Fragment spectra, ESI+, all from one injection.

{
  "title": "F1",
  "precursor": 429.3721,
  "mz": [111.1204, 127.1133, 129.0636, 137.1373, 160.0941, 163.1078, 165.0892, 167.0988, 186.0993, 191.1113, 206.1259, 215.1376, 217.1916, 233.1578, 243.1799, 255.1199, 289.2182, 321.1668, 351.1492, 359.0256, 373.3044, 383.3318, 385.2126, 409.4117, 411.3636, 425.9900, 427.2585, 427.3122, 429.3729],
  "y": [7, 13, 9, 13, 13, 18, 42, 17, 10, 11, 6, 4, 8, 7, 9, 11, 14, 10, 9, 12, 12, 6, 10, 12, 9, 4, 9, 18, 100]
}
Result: Composition C29H49O2+; not identified further. Some main peaks are unassigned, so the spectrum may be mixed. RT = 9.7 min

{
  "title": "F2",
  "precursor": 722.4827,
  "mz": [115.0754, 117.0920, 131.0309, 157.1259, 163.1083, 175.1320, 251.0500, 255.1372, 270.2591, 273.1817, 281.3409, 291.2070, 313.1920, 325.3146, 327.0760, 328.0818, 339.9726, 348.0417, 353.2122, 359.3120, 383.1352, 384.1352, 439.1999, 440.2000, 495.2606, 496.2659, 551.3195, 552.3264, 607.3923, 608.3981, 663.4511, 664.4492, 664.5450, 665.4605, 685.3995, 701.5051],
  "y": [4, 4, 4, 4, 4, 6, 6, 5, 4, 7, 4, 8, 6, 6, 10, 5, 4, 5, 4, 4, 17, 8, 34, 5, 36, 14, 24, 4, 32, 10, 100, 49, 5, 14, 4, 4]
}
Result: Ion formula probably C44H69NO5P+. (p = 0.58). RT = 9.3 min.
Peak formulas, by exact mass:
- m/z 115.0754 C6H11O2+
- m/z 291.2070 C15H32O3P+
- m/z 313.1920 C17H30O3P+
- m/z 327.0760 C18H16O4P+
- m/z 439.1999 C26H32O4P+
- m/z 440.2000 C25H31NO4P+
- m/z 552.3264 C33H47NO4P+
- m/z 607.3923 C38H56O4P+
- m/z 663.4511 C42H64O4P+
- m/z 664.4492 C41H63NO4P+

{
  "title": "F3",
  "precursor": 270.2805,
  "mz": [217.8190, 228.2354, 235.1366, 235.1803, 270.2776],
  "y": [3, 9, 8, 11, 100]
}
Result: Composition C17H36NO+; not identified further. This scan alone may not settle the call. RT = 9.4 min

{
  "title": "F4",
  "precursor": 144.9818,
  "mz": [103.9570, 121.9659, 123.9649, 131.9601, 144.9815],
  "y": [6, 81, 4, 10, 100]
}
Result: Likely inorganic or metal-containing ion. (p = 0.80). RT = 9.6 min

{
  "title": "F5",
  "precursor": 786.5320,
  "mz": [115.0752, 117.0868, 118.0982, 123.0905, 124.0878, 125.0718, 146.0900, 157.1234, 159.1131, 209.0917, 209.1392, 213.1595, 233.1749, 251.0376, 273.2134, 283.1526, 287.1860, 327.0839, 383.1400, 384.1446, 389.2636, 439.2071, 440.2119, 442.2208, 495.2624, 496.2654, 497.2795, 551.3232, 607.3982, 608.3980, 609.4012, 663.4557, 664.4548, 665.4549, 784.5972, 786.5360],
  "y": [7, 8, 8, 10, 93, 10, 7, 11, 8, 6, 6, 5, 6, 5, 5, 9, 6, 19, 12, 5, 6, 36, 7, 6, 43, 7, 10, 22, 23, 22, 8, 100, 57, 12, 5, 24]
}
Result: Low-mass fragments fit 157.1234 C9H17O2+, 125.0718 C6H9N2O+, 118.0982 C4H12N3O+. Formula: undetermined. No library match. RT = 9.2 min

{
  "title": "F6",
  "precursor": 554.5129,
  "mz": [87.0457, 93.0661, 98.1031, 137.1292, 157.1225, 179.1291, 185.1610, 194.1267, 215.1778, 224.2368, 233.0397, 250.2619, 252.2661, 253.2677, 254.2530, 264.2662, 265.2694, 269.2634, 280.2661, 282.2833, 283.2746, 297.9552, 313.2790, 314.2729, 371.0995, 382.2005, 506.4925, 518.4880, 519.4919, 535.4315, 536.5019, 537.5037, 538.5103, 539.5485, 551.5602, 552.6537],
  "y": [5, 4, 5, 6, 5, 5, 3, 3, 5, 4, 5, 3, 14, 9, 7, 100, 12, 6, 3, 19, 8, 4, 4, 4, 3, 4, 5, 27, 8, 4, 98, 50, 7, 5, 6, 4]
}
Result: Ion C34H68NO4+, likely [M+H]+ of C34H67NO4; structure open. This scan alone may not settle the call. (p = 0.93). RT = 9.5 min.
Peak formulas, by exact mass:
- m/z 157.1225 C9H17O2+
- m/z 179.1291 C8H19O4+
- m/z 215.1778 C16H23+
- m/z 224.2368 C15H30N+
- m/z 264.2662 C18H34N+
- m/z 506.4925 C33H64NO2+
- m/z 536.5019 C34H66NO3+

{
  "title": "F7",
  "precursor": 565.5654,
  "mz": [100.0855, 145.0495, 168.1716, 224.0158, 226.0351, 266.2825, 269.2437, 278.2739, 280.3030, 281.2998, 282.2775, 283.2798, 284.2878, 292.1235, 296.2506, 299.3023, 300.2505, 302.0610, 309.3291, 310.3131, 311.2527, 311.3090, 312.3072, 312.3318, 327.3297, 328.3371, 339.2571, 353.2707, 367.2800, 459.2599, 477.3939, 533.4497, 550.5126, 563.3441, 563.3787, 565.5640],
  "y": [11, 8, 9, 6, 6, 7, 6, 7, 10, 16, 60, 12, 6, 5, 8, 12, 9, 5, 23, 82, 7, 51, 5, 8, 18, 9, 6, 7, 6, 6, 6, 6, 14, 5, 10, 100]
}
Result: Ion C36H73N2O2+, likely [M+H]+ of C36H72N2O2; structure open. RT = 9.7 min

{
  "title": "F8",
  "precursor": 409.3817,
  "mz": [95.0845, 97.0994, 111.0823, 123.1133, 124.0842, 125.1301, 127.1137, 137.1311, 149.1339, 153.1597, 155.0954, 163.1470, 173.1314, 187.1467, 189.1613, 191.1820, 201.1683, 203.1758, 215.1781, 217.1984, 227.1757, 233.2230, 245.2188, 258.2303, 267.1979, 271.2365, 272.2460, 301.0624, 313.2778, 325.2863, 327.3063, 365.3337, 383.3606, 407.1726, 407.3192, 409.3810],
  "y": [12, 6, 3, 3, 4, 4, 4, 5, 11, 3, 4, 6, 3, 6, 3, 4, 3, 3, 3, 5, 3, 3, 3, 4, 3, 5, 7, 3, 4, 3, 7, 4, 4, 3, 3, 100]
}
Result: Composition C30H49+; not identified further. This scan alone may not settle the call. RT = 9.2 min

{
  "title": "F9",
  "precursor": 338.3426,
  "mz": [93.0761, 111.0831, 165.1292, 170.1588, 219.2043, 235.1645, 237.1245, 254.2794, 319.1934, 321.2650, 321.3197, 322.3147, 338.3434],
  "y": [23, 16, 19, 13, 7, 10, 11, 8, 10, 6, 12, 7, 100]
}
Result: Composition C22H44NO+; not identified further. This scan alone may not settle the call. RT = 9.3 min

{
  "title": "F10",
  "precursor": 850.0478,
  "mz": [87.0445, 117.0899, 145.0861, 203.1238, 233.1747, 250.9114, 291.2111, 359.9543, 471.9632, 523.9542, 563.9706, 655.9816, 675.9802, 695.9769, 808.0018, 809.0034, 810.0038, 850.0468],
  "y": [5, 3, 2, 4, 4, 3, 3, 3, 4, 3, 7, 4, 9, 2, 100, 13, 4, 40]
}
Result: Mass differences fit C3H6 to 808.0018. Low-mass fragments fit 87.0445 C4H7O2+. Formula: undetermined. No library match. RT = 9.5 min

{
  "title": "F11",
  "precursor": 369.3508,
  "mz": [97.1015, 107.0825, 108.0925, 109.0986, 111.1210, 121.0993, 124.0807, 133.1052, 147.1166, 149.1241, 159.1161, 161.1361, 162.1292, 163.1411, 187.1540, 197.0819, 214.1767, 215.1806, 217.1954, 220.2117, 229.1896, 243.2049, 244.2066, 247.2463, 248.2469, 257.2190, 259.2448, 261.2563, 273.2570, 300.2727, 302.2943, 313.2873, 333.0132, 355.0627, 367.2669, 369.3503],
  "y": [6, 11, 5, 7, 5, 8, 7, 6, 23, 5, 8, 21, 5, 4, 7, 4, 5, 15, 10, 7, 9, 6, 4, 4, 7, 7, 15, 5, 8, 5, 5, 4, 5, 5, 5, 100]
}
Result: Composition C27H45+; not identified further. RT = 9.6 min

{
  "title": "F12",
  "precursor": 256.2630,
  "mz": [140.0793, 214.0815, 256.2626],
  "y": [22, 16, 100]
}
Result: Ion formula probably C16H34NO+. This scan alone may not settle the call. RT = 9.4 min

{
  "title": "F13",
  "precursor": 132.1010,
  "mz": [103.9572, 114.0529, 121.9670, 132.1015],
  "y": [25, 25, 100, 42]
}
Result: Ion formula probably C6H14NO2+. Some main peaks are unassigned, so the spectrum may be mixed. RT = 9.5 min

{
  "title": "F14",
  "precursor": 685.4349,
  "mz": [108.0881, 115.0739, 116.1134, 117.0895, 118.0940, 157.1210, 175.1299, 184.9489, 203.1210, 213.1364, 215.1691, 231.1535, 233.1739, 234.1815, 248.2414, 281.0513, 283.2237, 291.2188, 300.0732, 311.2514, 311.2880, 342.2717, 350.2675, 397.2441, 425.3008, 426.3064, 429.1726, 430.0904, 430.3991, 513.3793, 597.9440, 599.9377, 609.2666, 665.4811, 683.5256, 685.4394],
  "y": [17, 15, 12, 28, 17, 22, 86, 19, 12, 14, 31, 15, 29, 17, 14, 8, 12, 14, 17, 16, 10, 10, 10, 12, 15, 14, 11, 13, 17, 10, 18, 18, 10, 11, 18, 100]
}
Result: Ion formula probably C42H63NaO4P+. This ion alone may not settle the call. RT = 9.2 min

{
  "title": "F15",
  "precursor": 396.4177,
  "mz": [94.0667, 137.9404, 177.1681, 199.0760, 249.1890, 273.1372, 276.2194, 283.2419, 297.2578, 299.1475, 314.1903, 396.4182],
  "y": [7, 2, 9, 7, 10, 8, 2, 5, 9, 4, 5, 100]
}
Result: Ion formula probably C26H54NO+. This scan alone may not settle the call. RT = 9.4 min

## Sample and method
Species: Homo sapiens
Instrument: maXis
Preparation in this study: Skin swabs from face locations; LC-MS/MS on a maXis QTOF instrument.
Treatment: Colgate facial cleanser
Time: day 14, 4 hours after use
Material: facial skin swab
Data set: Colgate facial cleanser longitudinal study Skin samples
Tags: Facial cleanser, skin, temporal
Accession: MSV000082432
